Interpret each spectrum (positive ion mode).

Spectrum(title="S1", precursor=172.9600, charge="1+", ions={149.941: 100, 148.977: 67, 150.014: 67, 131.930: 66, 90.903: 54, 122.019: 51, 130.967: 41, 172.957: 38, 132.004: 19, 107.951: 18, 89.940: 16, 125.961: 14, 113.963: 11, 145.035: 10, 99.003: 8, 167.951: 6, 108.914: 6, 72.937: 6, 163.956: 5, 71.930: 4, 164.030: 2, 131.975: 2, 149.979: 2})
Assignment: Likely inorganic or metal-containing ion. Eluted at 369 s.

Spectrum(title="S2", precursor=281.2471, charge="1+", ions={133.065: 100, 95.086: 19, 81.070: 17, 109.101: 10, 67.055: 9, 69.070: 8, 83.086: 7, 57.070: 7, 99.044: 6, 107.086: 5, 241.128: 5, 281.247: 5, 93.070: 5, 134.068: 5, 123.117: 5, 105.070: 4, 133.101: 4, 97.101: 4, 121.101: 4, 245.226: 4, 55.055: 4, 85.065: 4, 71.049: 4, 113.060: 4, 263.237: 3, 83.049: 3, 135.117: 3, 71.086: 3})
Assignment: Ion formula C18H33O2+; adduct and structure open. Eluted at 369 s.

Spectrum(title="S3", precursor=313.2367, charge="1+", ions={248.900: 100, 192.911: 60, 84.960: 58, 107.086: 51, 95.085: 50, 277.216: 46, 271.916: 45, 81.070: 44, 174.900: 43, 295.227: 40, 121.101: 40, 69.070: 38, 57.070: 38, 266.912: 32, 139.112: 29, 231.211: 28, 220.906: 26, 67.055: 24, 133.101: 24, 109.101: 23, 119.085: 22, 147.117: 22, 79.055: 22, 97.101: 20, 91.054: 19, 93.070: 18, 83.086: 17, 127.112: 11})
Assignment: Ion formula C18H33O4+; adduct and structure open. Eluted at 360 s.
Assigned peaks: 295.227: C18H31O3+ (loss of H2O) | 277.216: C18H29O2+ (loss of 2 H2O) | 231.211: C17H27+ (loss of CH6O4) | 147.117: C11H15+ | 139.112: C9H15O+ | 133.101: C10H13+ | 127.112: C8H15O+ | 121.101: C9H13+ | 119.085: C9H11+ | 109.101: C8H13+ | 107.086: C8H11+ | 97.101: C7H13+ | 95.085: C7H11+ | 93.070: C7H9+ | 91.054: C7H7+ | 83.086: C6H11+ | 81.070: C6H9+ | 79.055: C6H7+ | 69.070: C5H9+ | 67.055: C5H7+ | 57.070: C4H9+

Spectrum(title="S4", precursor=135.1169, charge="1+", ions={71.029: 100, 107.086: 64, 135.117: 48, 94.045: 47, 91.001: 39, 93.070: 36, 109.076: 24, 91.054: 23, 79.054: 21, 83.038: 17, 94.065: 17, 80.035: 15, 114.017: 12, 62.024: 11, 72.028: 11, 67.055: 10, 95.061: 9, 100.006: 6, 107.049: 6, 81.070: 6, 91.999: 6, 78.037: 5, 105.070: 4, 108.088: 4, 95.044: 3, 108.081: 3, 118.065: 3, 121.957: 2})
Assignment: Ion formula C10H15+; adduct and structure open. Eluted at 370 s.

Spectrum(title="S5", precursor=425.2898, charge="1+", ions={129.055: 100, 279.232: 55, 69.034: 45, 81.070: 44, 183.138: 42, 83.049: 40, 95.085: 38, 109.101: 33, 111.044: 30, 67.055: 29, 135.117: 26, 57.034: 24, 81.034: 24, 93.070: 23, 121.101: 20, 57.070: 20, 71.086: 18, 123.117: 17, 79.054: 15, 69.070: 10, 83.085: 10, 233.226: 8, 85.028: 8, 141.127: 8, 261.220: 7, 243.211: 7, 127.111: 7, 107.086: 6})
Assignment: Ion formula probably C24H41O6+. Eluted at 369 s.
Assigned peaks: 279.232: C18H31O2+ | 243.211: C18H27+ | 233.226: C17H29+ | 183.138: C11H19O2+ | 141.127: C9H17O+ | 135.117: C10H15+ | 129.055: C6H9O3+ | 127.111: C8H15O+ | 123.117: C9H15+ | 121.101: C9H13+ | 111.044: C6H7O2+ | 109.101: C8H13+ | 107.086: C8H11+ | 95.085: C7H11+ | 93.070: C7H9+ | 85.028: C4H5O2+ | 83.085: C6H11+ | 83.049: C5H7O+ | 81.070: C6H9+ | 81.034: C5H5O+ | 79.054: C6H7+ | 71.086: C5H11+ | 69.070: C5H9+ | 69.034: C4H5O+ | 67.055: C5H7+ | 57.070: C4H9+ | 57.034: C3H5O+

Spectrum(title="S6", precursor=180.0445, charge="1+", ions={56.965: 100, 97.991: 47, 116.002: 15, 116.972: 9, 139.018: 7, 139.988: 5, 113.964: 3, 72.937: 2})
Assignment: Probably not a sample metabolite as such: calcium adduct ion, CaC6H10N3O+. Eluted at 368 s.

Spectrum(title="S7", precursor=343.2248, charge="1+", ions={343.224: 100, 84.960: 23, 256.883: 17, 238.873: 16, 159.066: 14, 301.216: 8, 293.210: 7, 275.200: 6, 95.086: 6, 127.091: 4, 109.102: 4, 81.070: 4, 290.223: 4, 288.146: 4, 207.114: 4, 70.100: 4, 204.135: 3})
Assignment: Ion formula probably C20H32NaO3+. This ion alone may not settle the call. Eluted at 372 s.

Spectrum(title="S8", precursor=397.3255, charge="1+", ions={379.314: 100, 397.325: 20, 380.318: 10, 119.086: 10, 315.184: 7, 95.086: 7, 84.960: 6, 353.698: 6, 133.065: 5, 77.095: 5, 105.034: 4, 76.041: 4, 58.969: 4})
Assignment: Losses from the precursor: H2O to 379.314. Low-mass fragments fit 119.086 C9H11+, 95.086 C7H11+. Eluted at 367 s.

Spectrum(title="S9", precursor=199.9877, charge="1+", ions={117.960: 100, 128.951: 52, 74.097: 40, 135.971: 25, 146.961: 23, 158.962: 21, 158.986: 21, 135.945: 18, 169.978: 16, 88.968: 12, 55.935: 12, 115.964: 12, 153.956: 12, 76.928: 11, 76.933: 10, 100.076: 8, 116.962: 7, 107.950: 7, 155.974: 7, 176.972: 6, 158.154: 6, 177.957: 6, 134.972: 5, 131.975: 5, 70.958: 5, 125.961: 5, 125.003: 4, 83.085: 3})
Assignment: Likely inorganic or metal-containing ion. Eluted at 372 s.

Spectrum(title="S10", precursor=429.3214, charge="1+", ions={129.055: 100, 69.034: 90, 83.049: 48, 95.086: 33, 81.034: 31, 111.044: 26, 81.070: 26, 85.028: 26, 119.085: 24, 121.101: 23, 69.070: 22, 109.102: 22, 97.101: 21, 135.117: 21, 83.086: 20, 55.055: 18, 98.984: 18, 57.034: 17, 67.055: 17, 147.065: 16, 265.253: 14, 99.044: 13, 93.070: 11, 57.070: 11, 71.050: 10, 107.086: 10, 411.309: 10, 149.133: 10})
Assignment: [M+H]+ of C24H44O6; a weak lead is Sorbitan monooleate, CCCCCCCCC=CCCCCCCCC(=O)OCC(O)C1OCC(O)C1O or something close to it. Eluted at 368 s.
Structure candidates for C24H44O6 [M+H]+, most likely first: Sorbitan monooleate, CCCCCCCCC=CCCCCCCCC(=O)OCC(O)C1OCC(O)C1O: 0.38 | CCCCCCCCC=CCCCCCCCC(=O)OC(CO)C1OCC(O)C1O: 0.05 | other: 0.57
Assigned peaks: 411.309: C24H43O5+ (loss of H2O) | 265.253: C18H33O+ | 149.133: C11H17+ | 147.065: C6H11O4+ | 135.117: C10H15+ | 129.055: C6H9O3+ | 121.101: C9H13+ | 119.085: C9H11+ | 111.044: C6H7O2+ | 109.102: C8H13+ | 107.086: C8H11+ | 99.044: C5H7O2+ | 97.101: C7H13+ | 95.086: C7H11+ | 93.070: C7H9+ | 85.028: C4H5O2+ | 83.086: C6H11+ | 83.049: C5H7O+ | 81.070: C6H9+ | 81.034: C5H5O+ | 71.050: C4H7O+ | 69.070: C5H9+ | 69.034: C4H5O+ | 67.055: C5H7+ | 57.070: C4H9+ | 57.034: C3H5O+ | 55.055: C4H7+

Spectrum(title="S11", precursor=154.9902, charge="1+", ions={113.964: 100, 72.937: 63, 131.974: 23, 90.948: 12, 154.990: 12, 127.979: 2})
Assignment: Likely inorganic or metal-containing ion. Eluted at 362 s.

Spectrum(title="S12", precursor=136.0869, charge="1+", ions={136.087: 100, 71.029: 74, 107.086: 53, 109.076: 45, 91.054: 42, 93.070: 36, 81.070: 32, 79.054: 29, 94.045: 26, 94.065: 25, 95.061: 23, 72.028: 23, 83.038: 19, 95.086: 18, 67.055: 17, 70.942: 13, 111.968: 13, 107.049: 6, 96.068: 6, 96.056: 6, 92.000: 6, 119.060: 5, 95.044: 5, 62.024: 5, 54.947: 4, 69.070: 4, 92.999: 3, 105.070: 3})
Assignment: Ion formula C7H10N3+; adduct and structure open. Eluted at 364 s.

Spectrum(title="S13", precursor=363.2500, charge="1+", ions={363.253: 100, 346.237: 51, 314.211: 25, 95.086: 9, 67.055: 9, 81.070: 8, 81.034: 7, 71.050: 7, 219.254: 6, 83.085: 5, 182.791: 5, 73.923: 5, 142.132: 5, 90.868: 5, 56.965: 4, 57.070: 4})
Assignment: Ion formula probably C20H36NaO4+. This ion alone may not settle the call. Eluted at 372 s.

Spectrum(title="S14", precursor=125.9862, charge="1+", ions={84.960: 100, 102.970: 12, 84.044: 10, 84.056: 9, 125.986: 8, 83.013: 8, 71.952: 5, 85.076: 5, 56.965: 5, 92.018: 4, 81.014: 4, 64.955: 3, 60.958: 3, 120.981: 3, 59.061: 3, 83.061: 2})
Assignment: Probably not a sample metabolite as such: calcium adduct ion, CaC3H4NO2+. Eluted at 371 s.

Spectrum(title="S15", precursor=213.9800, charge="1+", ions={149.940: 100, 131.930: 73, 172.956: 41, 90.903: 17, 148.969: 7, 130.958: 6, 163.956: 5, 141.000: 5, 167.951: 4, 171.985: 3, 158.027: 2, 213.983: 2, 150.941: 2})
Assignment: Likely inorganic or metal-containing ion. Eluted at 372 s.

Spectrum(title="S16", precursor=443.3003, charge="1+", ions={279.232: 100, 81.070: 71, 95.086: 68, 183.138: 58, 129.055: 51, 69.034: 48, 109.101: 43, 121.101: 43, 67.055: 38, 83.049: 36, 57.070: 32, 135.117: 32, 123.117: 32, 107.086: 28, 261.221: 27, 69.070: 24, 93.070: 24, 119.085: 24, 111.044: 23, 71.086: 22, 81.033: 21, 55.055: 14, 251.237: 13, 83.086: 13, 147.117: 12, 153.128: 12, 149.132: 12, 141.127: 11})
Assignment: Ion formula probably C24H43O7+. Eluted at 370 s.
Assigned peaks: 279.232: C18H31O2+ | 261.221: C18H29O+ | 251.237: C17H31O+ | 183.138: C11H19O2+ | 153.128: C10H17O+ | 149.132: C11H17+ | 147.117: C11H15+ | 141.127: C9H17O+ | 135.117: C10H15+ | 129.055: C6H9O3+ | 123.117: C9H15+ | 121.101: C9H13+ | 119.085: C9H11+ | 111.044: C6H7O2+ | 109.101: C8H13+ | 107.086: C8H11+ | 95.086: C7H11+ | 93.070: C7H9+ | 83.086: C6H11+ | 83.049: C5H7O+ | 81.070: C6H9+ | 81.033: C5H5O+ | 71.086: C5H11+ | 69.070: C5H9+ | 69.034: C4H5O+ | 67.055: C5H7+ | 57.070: C4H9+ | 55.055: C4H7+

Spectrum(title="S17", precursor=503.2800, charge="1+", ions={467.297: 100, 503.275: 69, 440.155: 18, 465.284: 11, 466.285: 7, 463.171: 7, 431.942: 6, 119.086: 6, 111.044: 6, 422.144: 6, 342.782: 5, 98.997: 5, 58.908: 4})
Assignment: Low-mass fragments fit 119.086 C9H11+, 111.044 C6H7O2+. Eluted at 368 s.

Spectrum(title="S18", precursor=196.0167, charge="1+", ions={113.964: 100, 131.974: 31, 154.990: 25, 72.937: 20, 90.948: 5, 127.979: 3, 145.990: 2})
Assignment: Likely inorganic or metal-containing ion. Eluted at 361 s.

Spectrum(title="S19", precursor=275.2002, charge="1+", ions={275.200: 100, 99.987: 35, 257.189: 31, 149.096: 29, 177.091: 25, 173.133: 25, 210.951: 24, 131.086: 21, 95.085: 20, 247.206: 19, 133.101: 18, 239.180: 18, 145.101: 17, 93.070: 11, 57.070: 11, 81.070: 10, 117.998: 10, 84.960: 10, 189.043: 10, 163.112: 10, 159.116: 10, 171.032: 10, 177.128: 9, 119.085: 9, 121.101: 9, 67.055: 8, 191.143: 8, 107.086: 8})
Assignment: Losses from the precursor: H2O to 257.189, CO to 247.206, 2 H2O to 239.180. Low-mass fragments fit 173.133 C13H17+, 163.112 C11H15O+, 159.116 C12H15+, 149.096 C10H13O+, 145.101 C11H13+, 133.101 C10H13+, 131.086 C10H11+, 121.101 C9H13+, 119.085 C9H11+, 107.086 C8H11+, 95.085 C7H11+, 93.070 C7H9+, 81.070 C6H9+, 67.055 C5H7+, 57.070 C4H9+. Eluted at 373 s.

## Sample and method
Mass spectrometer: Q Exactive
Run type: blank
Method: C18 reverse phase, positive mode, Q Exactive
Data set: ONR Primary - plasma
Repository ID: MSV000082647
